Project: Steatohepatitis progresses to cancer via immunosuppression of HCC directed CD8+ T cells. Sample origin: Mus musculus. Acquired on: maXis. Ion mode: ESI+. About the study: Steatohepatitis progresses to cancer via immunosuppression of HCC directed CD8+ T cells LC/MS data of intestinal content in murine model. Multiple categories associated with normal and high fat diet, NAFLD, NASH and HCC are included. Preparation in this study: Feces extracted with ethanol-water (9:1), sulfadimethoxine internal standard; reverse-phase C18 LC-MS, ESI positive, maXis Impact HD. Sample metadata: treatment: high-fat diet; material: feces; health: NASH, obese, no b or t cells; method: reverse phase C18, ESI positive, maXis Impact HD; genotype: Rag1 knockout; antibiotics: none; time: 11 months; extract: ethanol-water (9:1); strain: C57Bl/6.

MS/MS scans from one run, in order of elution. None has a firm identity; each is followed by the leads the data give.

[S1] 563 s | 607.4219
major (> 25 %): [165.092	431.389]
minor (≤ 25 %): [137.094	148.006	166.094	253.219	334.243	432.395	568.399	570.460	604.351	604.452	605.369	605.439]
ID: Best ion formula, uncertain: C35H59O8+. Likely class: Prenol lipids. (p = 0.81).
Assigned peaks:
165.092: C10H13O2+
253.219: C16H29O2+
431.389: C29H51O2+ (C6H8O6 lost)

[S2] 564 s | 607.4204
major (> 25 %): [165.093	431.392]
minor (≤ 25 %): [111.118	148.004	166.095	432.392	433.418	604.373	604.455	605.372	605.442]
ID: Composition C35H59O8+; not identified further. This scan alone may not settle the call. (p = 0.95).
Assigned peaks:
165.093: C10H13O2+
431.392: C29H51O2+ (C6H8O6 lost)

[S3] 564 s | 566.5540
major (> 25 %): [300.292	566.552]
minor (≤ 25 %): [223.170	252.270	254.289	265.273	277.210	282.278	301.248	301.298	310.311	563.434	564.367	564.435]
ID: Best ion formula, uncertain: C36H72NO3+. This scan alone may not settle the call.

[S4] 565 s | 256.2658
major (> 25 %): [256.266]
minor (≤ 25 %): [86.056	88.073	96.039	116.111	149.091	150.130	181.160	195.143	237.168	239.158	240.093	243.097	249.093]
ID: Best ion formula, uncertain: C16H34NO+. This scan alone may not settle the call.

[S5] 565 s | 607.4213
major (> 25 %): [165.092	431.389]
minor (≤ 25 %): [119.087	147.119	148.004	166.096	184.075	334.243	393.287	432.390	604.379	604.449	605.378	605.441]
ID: Best ion formula, uncertain: C35H59O8+. This scan alone may not settle the call. (p = 0.85).
Assigned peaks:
119.087: C9H11+
165.092: C10H13O2+
431.389: C29H51O2+ (C6H8O6 lost)

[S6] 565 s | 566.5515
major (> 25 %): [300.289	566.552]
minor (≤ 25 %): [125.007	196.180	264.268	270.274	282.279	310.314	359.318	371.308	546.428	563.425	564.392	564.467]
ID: Best ion formula, uncertain: C36H72NO3+.

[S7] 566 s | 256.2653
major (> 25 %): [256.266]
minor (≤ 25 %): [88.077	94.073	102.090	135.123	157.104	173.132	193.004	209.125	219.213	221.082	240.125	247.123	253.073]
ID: Best ion formula, uncertain: C16H34NO+. This scan alone may not settle the call.

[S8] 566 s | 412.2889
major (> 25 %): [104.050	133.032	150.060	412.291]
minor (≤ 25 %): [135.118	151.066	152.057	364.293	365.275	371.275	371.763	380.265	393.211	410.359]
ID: A weak lead: FA 18:2 amide of methionine, C23H41NO3S, [M+H]+. (p = 0.65).
Assigned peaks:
104.050: C7H6N+
133.032: C5H9O2S+
135.118: C10H15+
150.060: C5H12NO2S+
380.265: C22H38NO2S+ (CH4O lost)
412.291: precursor

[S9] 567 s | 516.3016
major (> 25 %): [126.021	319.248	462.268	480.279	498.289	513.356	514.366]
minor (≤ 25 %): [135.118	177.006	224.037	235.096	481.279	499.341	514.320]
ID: Best ion formula, uncertain: C26H46NO7S+. Likely class: Steroids and steroid derivatives. (p = 0.57).
Assigned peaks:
126.021: C2H8NO3S+
135.118: C10H15+
224.037: C10H10NO3S+
235.096: C13H15O4+
462.268: C26H40NO4S+ (3 H2O lost)
480.279: C26H42NO5S+ (2 H2O lost)
498.289: C26H44NO6S+ (H2O lost)

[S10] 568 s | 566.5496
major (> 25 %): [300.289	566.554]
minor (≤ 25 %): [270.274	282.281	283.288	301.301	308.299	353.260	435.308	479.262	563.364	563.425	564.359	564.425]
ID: Best ion formula, uncertain: C36H72NO3+.

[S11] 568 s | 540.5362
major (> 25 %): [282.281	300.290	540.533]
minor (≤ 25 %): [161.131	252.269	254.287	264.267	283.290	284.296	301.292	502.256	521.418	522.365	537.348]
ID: Best ion formula, uncertain: C34H70NO3+. (p = 0.60).
Assigned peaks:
161.131: C12H17+
252.269: C17H34N+
254.287: C17H36N+
264.267: C18H34N+
282.281: C18H36NO+
284.296: C18H38NO+
300.290: C18H38NO2+
540.533: precursor

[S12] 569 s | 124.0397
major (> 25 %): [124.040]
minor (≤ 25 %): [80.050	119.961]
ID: Likely formula C6H5NO2 ([M+H]+, ion C6H6NO2+). This scan alone may not settle the call. (p = 0.71).
Chance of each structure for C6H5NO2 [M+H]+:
nicotinic acid, O=C(O)c1cccnc1 (0.30)
Isonicotinic acid, O=C(O)c1ccncc1 (0.05)
3H-dioxolo[3,4-b]pyridine, c1cnc2c(c1)COO2 (0.04)
other (0.61)
Assigned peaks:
80.050: C5H6N+ (CO2 lost)
124.040: precursor

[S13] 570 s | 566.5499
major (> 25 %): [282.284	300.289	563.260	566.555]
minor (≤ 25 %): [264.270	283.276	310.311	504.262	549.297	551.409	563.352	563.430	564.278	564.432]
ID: Best ion formula, uncertain: C36H72NO3+. This scan alone may not settle the call.

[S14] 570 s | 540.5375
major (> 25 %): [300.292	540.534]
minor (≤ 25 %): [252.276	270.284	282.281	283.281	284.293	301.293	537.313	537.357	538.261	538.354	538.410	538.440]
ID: Best ion formula, uncertain: C34H70NO3+. This scan alone may not settle the call. (p = 0.79).
Assigned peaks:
282.281: C18H36NO+
284.293: C18H38NO+
300.292: C18H38NO2+
540.534: precursor

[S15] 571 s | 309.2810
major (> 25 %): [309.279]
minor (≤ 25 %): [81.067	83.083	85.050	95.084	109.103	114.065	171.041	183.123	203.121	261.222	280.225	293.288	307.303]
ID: Best ion formula, uncertain: C20H37O2+. This scan alone may not settle the call.

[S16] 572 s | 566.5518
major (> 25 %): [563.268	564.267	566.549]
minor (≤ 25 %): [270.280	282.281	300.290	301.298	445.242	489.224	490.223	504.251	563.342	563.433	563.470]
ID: Best ion formula, uncertain: C36H72NO3+. This scan alone may not settle the call. Some main peaks are unassigned, so the spectrum may be mixed.

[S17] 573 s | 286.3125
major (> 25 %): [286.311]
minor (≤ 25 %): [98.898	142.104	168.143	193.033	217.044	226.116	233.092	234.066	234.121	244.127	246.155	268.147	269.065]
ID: Best ion formula, uncertain: C18H40NO+. This scan alone may not settle the call.

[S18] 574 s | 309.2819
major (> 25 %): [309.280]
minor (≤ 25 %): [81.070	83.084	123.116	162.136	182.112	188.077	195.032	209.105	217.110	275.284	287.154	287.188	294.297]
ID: Best ion formula, uncertain: C20H37O2+. This scan alone may not settle the call.

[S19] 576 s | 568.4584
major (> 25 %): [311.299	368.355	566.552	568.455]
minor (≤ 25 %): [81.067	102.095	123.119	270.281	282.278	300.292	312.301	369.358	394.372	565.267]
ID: Best ion formula, uncertain: C33H62NO6+. This scan alone may not settle the call.

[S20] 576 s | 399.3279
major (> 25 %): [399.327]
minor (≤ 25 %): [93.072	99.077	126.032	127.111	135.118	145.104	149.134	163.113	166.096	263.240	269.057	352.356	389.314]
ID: Best ion formula, uncertain: C27H43O2+.

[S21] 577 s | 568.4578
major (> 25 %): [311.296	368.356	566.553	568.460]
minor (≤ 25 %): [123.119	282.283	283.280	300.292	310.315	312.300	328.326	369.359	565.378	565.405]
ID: Likely formula C33H61NO6 ([M+H]+, ion C33H62NO6+). This scan alone may not settle the call. (p = 0.78).
Chance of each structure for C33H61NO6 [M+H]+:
CCCCCCCCCCCCCCCCCC(=O)OCCN1C(C)(C)CC(OC(=O)CCC(=O)O)CC1(C)C (in silico) (0.15)
other (0.85)
Assigned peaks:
300.292: C18H38NO2+
311.296: C20H39O2+
368.356: C23H46NO2+
568.460: precursor

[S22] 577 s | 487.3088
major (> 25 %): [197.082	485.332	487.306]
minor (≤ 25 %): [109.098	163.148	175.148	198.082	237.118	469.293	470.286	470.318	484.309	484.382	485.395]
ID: Composition C29H43O6+; not identified further. This scan alone may not settle the call. (p = 0.92).
Chance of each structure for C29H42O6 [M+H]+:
Kendomycin, CC1=CC(C)CCC2OC(C3=C(O)C(=O)C(C)=C4OC(O)(C=C43)C(C)CC(C)C1)C(C)C(O)C2C (0.12)
other (0.88)
Assigned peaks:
163.148: C12H19+
175.148: C13H19+
197.082: C10H13O4+
469.293: C29H41O5+ (H2O lost)
487.306: precursor

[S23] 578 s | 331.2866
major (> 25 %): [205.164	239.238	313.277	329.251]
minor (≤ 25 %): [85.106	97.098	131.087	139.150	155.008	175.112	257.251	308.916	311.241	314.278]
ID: Best ion formula, uncertain: C19H39O4+.

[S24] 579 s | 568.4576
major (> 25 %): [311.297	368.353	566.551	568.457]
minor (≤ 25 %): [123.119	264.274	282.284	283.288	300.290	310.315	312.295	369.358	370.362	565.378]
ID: Likely formula C33H61NO6 ([M+H]+, ion C33H62NO6+). This scan alone may not settle the call. (p = 0.82).
Chance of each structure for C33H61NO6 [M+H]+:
CCCCCCCCCCCCCCCCCC(=O)OCCN1C(C)(C)CC(OC(=O)CCC(=O)O)CC1(C)C (in silico) (0.18)
other (0.82)
Assigned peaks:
123.119: C9H15+
300.290: C18H38NO2+
311.297: C20H39O2+
368.353: C23H46NO2+
568.457: precursor

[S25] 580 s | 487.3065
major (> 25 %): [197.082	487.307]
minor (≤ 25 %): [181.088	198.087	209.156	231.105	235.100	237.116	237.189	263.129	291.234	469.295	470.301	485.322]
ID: Best ion formula, uncertain: C29H43O6+. (p = 0.75).
Assigned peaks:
181.088: C10H13O3+
197.082: C10H13O4+
263.129: C15H19O4+
291.234: C19H31O2+ (C10H12O4 lost)
469.295: C29H41O5+ (H2O lost)
487.307: precursor

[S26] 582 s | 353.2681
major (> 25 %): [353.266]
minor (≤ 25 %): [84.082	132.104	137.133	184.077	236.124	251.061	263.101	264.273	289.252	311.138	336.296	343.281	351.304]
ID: Precursor loses CH2O2 + H2O to 289.252. Low-mass fragments fit 137.133 C10H17+, 84.082 C5H10N+.

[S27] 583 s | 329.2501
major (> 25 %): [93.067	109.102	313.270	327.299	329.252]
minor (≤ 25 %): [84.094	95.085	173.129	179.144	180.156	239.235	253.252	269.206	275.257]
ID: Low-mass fragments fit 109.102 C8H13+.

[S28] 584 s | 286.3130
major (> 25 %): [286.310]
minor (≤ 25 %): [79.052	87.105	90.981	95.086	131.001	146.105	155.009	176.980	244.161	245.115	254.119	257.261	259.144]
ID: Best ion formula, uncertain: C18H40NO+. This scan alone may not settle the call.

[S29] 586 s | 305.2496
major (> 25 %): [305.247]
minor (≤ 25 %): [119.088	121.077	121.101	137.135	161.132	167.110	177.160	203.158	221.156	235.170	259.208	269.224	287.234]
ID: Composition C20H33O2+; not identified further.
